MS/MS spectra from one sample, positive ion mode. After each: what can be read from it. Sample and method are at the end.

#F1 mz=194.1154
[53.0382,60](C4H5+) [56.9449,43] [58.0641,37](C3H8N+) [63.0216,49](C5H3+) [65.0360,27] [77.0374,100](C6H5+) [77.0588,18](C3H9O2+) [77.0797,15] [107.0441,5] [107.8936,40] [132.9022,13]
Result: Ion C11H16NO2+, likely [M+H]+ of C11H15NO2; structure open. Confidence 0.85. Retention 10 s.
Ranked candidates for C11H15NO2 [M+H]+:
0.15 3,4-Methylenedioxy-N-methylamphetamine (MDMA), CNC(C)Cc1ccc2c(c1)OCO2
0.03 tert-butyl N-phenylcarbamate, CC(C)(C)OC(=O)Nc1ccccc1
0.82 not listed

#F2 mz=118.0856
[55.9321,14] [56.0482,27](C3H6N+) [58.0649,100](C3H8N+) [60.9832,34] [71.9264,9] [72.9363,32]
Result: The ion is C5H12NO2+. A better scan would help confirm this. Confidence 0.94. Retention 13 s.

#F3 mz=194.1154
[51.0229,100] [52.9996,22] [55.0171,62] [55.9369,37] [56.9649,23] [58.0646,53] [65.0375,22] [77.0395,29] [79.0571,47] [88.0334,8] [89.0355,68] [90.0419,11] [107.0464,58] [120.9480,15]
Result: Ion C11H16NO2+, likely [M+H]+ of C11H15NO2; structure open. Much of the strong signal is not assigned to this ion. Retention 15 s.

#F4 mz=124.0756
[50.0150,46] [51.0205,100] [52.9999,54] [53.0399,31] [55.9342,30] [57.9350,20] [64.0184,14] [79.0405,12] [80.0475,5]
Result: The ion is C7H10NO+. A better scan would help confirm this. Much of the strong signal is not assigned to this ion. Retention 22 s.

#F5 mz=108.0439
[50.0150,63] [51.0230,54](C4H3+) [51.9406,26] [52.0191,50](C3H2N+) [53.0022,18](C3HO+) [53.0214,31] [53.0374,36](C4H5+) [53.9964,100](C2NO+) [54.0355,28] [55.9339,93] [59.9987,14] [61.0067,20] [62.0187,15] [65.0394,14](C5H5+) [67.0399,58] [68.0134,32](C3H2NO+) [75.0115,31] [80.0486,33](C5H6N+)
Result: Ion C6H6NO+, likely [M+H]+ of C6H5NO; structure open. Confidence 0.88. Retention 23 s.

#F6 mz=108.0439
[50.0149,22] [51.0230,57](C4H3+) [52.9395,7] [53.0377,25](C4H5+) [53.9381,14] [53.9970,33](C2NO+) [54.9351,4] [55.9332,100] [63.0236,13](C5H3+) [65.9225,3] [66.0293,3] [67.0165,6](C4H3O+) [67.0390,3] [69.9286,8] [73.9998,11] [75.0085,9] [76.0181,5] [80.0470,18]
Result: Ion C6H6NO+, likely [M+H]+ of C6H5NO; structure open. Confidence 0.88. Retention 25 s.

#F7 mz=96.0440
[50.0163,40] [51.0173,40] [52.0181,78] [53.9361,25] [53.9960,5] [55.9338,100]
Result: Best ion formula, uncertain: C5H6NO+. Much of the strong signal is not assigned to this ion. Retention 27 s.

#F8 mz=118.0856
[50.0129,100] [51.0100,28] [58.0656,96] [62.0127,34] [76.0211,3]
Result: The ion is C5H12NO2+. Much of the strong signal is not assigned to this ion. Retention 28 s.

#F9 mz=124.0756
[51.0201,33] [51.9377,15] [52.0200,5] [52.0304,27] [53.0385,100](C4H5+) [54.0314,25] [54.0425,23] [55.9336,15] [57.9330,22] [78.0308,15] [80.0476,32](C5H6N+)
Result: Ion C7H10NO+, likely [M+H]+ of C7H9NO; structure open. A better scan would help confirm this. Confidence 0.89. Retention 28 s.

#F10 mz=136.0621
[51.0212,38] [53.0137,13](C2HN2+) [54.0328,58](C3H4N+) [55.9334,68] [65.0125,100](C3HN2+) [65.0355,29] [66.0463,14] [75.0064,27] [77.0102,29] [78.0318,13] [81.0457,13](C4H5N2+)
Result: Best ion formula, uncertain: C5H6N5+. Confidence 0.73. Retention 29 s.

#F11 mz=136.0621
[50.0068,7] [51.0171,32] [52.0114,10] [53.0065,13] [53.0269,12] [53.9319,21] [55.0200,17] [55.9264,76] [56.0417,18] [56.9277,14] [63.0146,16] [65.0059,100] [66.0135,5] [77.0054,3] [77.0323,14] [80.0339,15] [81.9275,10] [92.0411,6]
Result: Best ion formula, uncertain: C5H6N5+. Much of the strong signal is not assigned to this ion. Retention 29 s.

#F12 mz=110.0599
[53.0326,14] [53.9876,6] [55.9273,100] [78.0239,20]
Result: The ion is C6H8NO+. A better scan would help confirm this. Much of the strong signal is not assigned to this ion. Retention 31 s.

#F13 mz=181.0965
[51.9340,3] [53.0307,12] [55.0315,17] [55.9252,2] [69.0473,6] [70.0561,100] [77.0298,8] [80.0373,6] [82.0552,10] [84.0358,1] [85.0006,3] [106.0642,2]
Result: Best ion formula, uncertain: C9H13N2O2+. A better scan would help confirm this. Much of the strong signal is not assigned to this ion. Retention 32 s.

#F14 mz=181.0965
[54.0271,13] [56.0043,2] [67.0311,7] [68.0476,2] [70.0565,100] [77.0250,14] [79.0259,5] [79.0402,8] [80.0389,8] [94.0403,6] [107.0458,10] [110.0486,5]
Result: Best ion formula, uncertain: C9H13N2O2+. A better scan would help confirm this. Much of the strong signal is not assigned to this ion. Retention 33 s.

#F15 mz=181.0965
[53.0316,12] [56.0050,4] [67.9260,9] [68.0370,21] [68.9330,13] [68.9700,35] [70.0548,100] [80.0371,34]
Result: Best ion formula, uncertain: C9H13N2O2+. A better scan would help confirm this. Much of the strong signal is not assigned to this ion. Retention 35 s.

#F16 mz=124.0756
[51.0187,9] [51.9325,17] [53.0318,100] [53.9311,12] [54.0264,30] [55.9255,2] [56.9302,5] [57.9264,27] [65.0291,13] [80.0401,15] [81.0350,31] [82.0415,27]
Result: The ion is C7H10NO+. A better scan would help confirm this. Much of the strong signal is not assigned to this ion. Retention 35 s.

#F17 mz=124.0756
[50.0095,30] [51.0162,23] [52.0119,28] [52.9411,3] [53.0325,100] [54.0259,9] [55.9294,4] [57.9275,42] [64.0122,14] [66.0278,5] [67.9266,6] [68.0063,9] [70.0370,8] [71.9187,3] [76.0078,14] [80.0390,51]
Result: The ion is C7H10NO+. Much of the strong signal is not assigned to this ion. Retention 35 s.

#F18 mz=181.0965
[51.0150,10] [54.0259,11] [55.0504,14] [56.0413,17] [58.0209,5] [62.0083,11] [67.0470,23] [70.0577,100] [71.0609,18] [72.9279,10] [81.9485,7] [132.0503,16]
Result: Best ion formula, uncertain: C9H13N2O2+. A better scan would help confirm this. Much of the strong signal is not assigned to this ion. Retention 35 s.

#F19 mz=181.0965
[52.0299,12] [55.0558,2] [68.9980,29](C3HO2+) [70.0641,100](C4H8N+) [80.0511,22] [96.0428,7](C5H6NO+) [105.0464,10] [109.0747,14](C6H9N2+)
Result: Best ion formula, uncertain: C9H13N2O2+. Confidence 0.74. Retention 37 s.

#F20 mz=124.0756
[51.0220,90](C4H3+) [52.0179,20](C3H2N+) [53.0389,59](C4H5+) [54.0393,22] [54.0465,28] [55.9314,11] [57.9333,28] [62.0126,14] [67.0398,17] [67.9342,24] [78.0428,28] [79.0382,11] [80.0487,100](C5H6N+) [92.0523,25]
Result: Ion C7H10NO+, likely [M+H]+ of C7H9NO; structure open. Confidence 0.88. Retention 37 s.
Ranked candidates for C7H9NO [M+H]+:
0.10 4-amino-2-methylphenol, Cc1cc(N)ccc1O
0.04 5-Amino-2-methylphenol, Cc1ccc(N)cc1O
0.03 2-Amino-4-methylphenol, Cc1ccc(O)c(N)c1
0.83 not listed

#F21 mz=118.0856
[50.0155,12] [51.0211,18] [51.0299,3] [52.0168,12](C3H2N+) [55.9337,9] [58.0652,100](C3H8N+) [60.9846,5] [63.0253,7] [65.0439,4] [78.0331,15]
Result: The ion is C5H12NO2+. A better scan would help confirm this. Confidence 0.98. Retention 37 s.

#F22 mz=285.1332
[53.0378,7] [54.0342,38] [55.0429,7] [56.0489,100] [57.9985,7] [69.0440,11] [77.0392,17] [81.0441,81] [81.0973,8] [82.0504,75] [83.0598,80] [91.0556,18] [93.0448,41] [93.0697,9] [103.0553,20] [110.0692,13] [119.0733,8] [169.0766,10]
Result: By mass alone: 93.0697 C7H9+, 77.0392 C6H5+, 69.0440 C3H5N2+, 56.0489 C3H6N+, 54.0342 C3H4N+. Tentative formulas, best first: C15H17N4O2+ 0.47. Retention 39 s.

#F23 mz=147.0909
[50.0170,6] [51.0227,100](C4H3+) [52.0267,19] [53.0359,10] [55.0175,6] [63.0215,9](C5H3+) [64.0166,5](C4H2N+) [65.0384,17](C5H5+) [66.0461,5] [74.0149,8] [77.0379,18](C6H5+) [78.0337,24](C5H4N+) [78.0455,16] [79.0387,6] [91.0515,6] [92.0513,9] [104.0526,6] [117.0542,6]
Result: [M+H]+ of C9H10N2; best candidate, uncertain: Dimethylbenzimidazole, Cc1cc2nc[nH]c2cc1C. Confidence 0.51. Retention 40 s.
Ranked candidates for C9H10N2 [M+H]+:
0.51 Dimethylbenzimidazole, Cc1cc2nc[nH]c2cc1C
0.06 1,3-Dimethylpyrrolo[1,2-a]pyrazine, Cc1cn2cccc2c(C)n1
0.05 3,4-Dimethylpyrrolo[1,2-a]pyrazine, Cc1ncc2cccn2c1C
0.38 not listed

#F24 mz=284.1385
[54.0320,7](C3H4N+) [65.0384,29](C5H5+) [67.0389,11] [67.0533,7](C5H7+) [68.0493,33](C4H6N+) [77.0386,47](C6H5+) [80.0498,12](C5H6N+) [81.0465,7] [91.0542,100](C7H7+) [95.0580,10] [104.0529,17] [105.0302,12] [109.0752,30](C6H9N2+) [117.0560,11] [118.0656,17](C8H8N+) [120.0818,23](C8H10N+) [132.0421,13] [133.0511,16]
Result: Ion C16H18N3O2+, likely [M+H]+ of C16H17N3O2; structure open. Confidence 0.79. Retention 44 s.

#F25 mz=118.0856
[50.0125,24] [51.0217,18](C4H3+) [52.0206,21] [55.9341,14] [58.0643,100](C3H8N+) [63.0213,1]
Result: Best ion formula, uncertain: C5H12NO2+. Confidence 0.57. Retention 45 s.

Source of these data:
Sample origin: Antarctic bacteria
Instrument: Agilent QTOF
Treatment: lipopolysaccharide (LPS)
Medium: M2
Study: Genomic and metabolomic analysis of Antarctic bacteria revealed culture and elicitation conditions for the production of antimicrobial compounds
